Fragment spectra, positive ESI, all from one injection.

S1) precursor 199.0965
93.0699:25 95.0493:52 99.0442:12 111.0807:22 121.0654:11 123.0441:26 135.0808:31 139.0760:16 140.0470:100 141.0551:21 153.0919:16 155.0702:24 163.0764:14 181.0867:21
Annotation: Likely formula C10H14O4 ([M+H]+, ion C10H15O4+). A better scan would help confirm this. Estimated probability 0.81. tR 95 s.
Peaks:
  181.0867 C10H13O3+ (H2O lost)
  163.0764 C10H11O2+ (2 H2O lost)
  155.0702 C8H11O3+ (C2H4O lost)
  153.0919 C9H13O2+ (CH2O2 lost)
  141.0551 C7H9O3+ (C3H6O lost)
  140.0470 C7H8O3+•
  139.0760 C8H11O2+ (C2H4O2 lost)
  135.0808 C9H11O+ (CH2O2 + H2O lost)
  123.0441 C7H7O2+ (C3H8O2 lost)
  121.0654 C8H9O+ (C2H6O3 lost)
  111.0807 C7H11O+ (C3H4O3 lost)
  99.0442 C5H7O2+
  95.0493 C6H7O+
  93.0699 C7H9+

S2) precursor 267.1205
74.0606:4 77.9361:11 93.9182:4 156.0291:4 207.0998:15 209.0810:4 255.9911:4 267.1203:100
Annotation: Best ion formula, uncertain: C12H20NaO5+. A better scan would help confirm this. tR 54 s.

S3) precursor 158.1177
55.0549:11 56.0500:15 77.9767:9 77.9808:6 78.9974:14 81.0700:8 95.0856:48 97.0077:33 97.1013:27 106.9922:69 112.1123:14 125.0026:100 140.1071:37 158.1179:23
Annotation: The ion is C8H16NO2+. Much of the strong signal is not assigned to this ion. tR 114 s.

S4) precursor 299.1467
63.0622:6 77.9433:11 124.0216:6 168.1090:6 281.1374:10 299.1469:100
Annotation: The ion is C13H24NaO6+. A better scan would help confirm this. tR 63 s.

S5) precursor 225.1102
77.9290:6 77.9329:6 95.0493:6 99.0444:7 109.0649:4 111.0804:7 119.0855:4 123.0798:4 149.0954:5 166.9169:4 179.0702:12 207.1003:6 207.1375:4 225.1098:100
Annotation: Best ion formula, uncertain: C10H18NaO4+. May be an in-source fragment. Estimated probability 0.51. tR 45 s.
Peaks:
  225.1098 precursor
  207.1003 C10H16NaO3+ (H2O lost)
  149.0954 C10H13O+ (H5NaO3 lost)
  123.0798 C8H11O+
  119.0855 C9H11+
  111.0804 C7H11O+
  109.0649 C7H9O+
  99.0444 C5H7O2+
  95.0493 C6H7O+

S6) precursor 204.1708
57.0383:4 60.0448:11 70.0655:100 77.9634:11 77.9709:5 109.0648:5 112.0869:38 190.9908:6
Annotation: Best ion formula, uncertain: C9H22N3O2+. Estimated probability 0.66. tR 95 s.
Peaks:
  112.0869 C5H10N3+ (C4H12O2 lost)
  109.0648 C7H9O+ (C2H13N3O lost)
  70.0655 C4H8N+
  60.0448 C2H6NO+

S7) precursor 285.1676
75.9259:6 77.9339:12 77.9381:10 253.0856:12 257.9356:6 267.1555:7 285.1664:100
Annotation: Best ion formula, uncertain: C13H26NaO5+. A better scan would help confirm this. tR 53 s.

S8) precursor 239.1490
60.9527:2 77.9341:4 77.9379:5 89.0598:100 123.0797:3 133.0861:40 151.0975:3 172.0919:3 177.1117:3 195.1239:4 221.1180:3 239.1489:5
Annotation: [M+H]+ of C10H22O6, probably pentaethylene glycol, OCCOCCOCCOCCOCCO. Class: Organooxygen compounds. Estimated probability 0.89. tR 52 s.
Possible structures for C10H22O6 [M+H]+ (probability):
  pentaethylene glycol, OCCOCCOCCOCCOCCO (0.89)
  something else (0.11)
Peaks:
  239.1489 precursor
  195.1239 C8H19O5+ (C2H4O lost)
  133.0861 C6H13O3+ from *CCOCCOCCO
  89.0598 C4H9O2+ from *CCOCCO

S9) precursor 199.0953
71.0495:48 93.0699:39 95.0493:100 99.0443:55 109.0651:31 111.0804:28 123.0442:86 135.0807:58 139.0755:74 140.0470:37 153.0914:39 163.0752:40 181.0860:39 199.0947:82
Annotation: Mass differences fit H2O to 181.0860, 2 H2O to 163.0752. By mass alone: 153.0914 C9H13O2+, 139.0755 C8H11O2+, 135.0807 C9H11O+, 123.0442 C7H7O2+, 111.0804 C7H11O+, 109.0651 C7H9O+, 99.0443 C5H7O2+, 95.0493 C6H7O+, 93.0699 C7H9+, 71.0495 C4H7O+. No confident formula. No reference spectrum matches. tR 40 s.

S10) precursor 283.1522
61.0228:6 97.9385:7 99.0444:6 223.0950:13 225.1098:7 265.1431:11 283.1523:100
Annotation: Best ion formula, uncertain: C13H24NaO5+. A better scan would help confirm this. Estimated probability 0.82. tR 58 s.
Peaks:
  283.1523 precursor
  225.1098 C10H18NaO4+ (C3H6O lost)
  223.0950 C10H16NaO4+ (C3H8O lost)
  99.0444 C5H7O2+

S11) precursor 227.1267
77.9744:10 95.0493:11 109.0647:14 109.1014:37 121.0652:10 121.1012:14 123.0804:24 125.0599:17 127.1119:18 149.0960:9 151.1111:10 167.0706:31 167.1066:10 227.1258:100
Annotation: Mass differences fit C2H4O2 to 167.1066. By mass alone: 167.0706 C9H11O3+, 149.0960 C10H13O+, 127.1119 C8H15O+, 125.0599 C7H9O2+, 123.0804 C8H11O+, 121.1012 C9H13+, 121.0652 C8H9O+, 109.1014 C8H13+, 109.0647 C7H9O+, 95.0493 C6H7O+. No confident formula. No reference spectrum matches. tR 109 s.

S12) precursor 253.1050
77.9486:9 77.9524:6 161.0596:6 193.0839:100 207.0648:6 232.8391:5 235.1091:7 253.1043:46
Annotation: Best ion formula, uncertain: C11H18NaO5+. Estimated probability 0.76. tR 67 s.
Peaks:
  253.1043 precursor
  193.0839 C9H14NaO3+ (C2H4O2 lost)
  161.0596 C10H9O2+ (CH9NaO3 lost)

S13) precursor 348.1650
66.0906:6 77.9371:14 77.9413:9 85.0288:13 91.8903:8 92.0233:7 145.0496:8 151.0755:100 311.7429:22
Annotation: Best ion formula, uncertain: C15H26NO8+. Estimated probability 0.65. tR 57 s.
Peaks:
  151.0755 C9H11O2+
  145.0496 C6H9O4+
  85.0288 C4H5O2+

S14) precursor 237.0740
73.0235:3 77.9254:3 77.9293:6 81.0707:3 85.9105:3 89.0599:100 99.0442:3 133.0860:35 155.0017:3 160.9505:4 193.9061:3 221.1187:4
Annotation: By mass alone: 133.0860 C6H13O3+, 89.0599 C4H9O2+. No confident formula. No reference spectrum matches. tR 41 s.

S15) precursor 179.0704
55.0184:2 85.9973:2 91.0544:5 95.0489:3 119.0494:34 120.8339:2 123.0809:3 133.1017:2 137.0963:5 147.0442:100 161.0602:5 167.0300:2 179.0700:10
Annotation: [M+H]+ of C10H10O3; best candidate, uncertain: Methyl 4-hydroxycinnamate, COC(=O)C=Cc1ccc(O)cc1. Estimated probability 0.65. tR 111 s.
Possible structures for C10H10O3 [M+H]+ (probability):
  Methyl 4-hydroxycinnamate, COC(=O)C=Cc1ccc(O)cc1 (0.65)
  methyl (2E)-3-(3-hydroxyphenyl)acrylate, COC(=O)C=Cc1cccc(O)c1 (0.04)
  something else (0.31)
Peaks:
  179.0700 precursor
  161.0602 C10H9O2+ (H2O lost)
  147.0442 C9H7O2+ (CH4O lost)
  119.0494 C8H7O+ (C2H4O2 lost)
  91.0544 C7H7+ (C3H4O3 lost)

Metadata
Organism or sample type: Homo sapiens
MS platform: Q Exactive
Material: skin swab
Project: Pharm vs Control Skin study
